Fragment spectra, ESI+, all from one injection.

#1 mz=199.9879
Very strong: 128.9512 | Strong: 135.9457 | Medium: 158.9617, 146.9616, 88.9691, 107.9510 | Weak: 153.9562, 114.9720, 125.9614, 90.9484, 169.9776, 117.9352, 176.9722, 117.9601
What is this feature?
Reads as inorganic or metal-containing ion. Eluted at 846 s.

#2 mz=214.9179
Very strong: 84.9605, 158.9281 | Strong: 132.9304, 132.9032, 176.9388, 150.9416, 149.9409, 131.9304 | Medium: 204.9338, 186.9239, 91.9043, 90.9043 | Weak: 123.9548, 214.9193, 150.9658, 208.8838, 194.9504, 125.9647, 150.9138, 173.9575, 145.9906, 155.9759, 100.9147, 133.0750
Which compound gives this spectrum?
Reads as inorganic or metal-containing ion. Eluted at 846 s.

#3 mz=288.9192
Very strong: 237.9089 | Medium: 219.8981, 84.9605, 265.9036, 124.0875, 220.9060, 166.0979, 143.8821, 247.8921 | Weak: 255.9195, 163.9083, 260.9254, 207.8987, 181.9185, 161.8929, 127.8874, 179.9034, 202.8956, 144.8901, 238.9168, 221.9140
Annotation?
Reads as inorganic or metal-containing ion. Eluted at 846 s.

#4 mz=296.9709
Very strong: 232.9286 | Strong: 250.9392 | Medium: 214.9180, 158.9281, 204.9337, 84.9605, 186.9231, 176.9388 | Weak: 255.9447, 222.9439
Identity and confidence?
Reads as inorganic or metal-containing ion. Eluted at 847 s.

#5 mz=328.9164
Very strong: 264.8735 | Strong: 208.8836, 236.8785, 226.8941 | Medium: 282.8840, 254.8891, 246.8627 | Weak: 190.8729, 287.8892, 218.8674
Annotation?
Reads as inorganic or metal-containing ion. Eluted at 847 s.

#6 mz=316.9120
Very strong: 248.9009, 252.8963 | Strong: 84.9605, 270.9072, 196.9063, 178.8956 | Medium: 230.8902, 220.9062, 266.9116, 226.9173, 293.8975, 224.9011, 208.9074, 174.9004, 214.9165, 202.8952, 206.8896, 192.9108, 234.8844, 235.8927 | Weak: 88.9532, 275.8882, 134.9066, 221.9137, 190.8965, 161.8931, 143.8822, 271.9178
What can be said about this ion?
Reads as inorganic or metal-containing ion. Eluted at 847 s.

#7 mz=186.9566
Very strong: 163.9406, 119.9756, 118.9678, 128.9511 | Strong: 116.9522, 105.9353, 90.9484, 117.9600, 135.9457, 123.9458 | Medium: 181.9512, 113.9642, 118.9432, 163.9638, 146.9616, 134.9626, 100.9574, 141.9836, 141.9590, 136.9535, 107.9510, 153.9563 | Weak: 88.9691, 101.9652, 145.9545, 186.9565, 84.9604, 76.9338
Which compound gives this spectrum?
Reads as inorganic or metal-containing ion. Eluted at 848 s.

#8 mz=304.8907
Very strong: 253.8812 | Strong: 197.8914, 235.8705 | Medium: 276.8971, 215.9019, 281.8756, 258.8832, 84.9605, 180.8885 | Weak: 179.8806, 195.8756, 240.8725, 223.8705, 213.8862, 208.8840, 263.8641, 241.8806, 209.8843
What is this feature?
Reads as inorganic or metal-containing ion. Eluted at 848 s.

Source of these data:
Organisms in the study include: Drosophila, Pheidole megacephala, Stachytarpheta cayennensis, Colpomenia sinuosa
Acquired on: Q Exactive
Method: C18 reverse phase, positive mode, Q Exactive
Latitude and longitude as deposited: 21.62 N, 158.02 W
Material: insect
Extract: methanol-water (4:1)
Dataset: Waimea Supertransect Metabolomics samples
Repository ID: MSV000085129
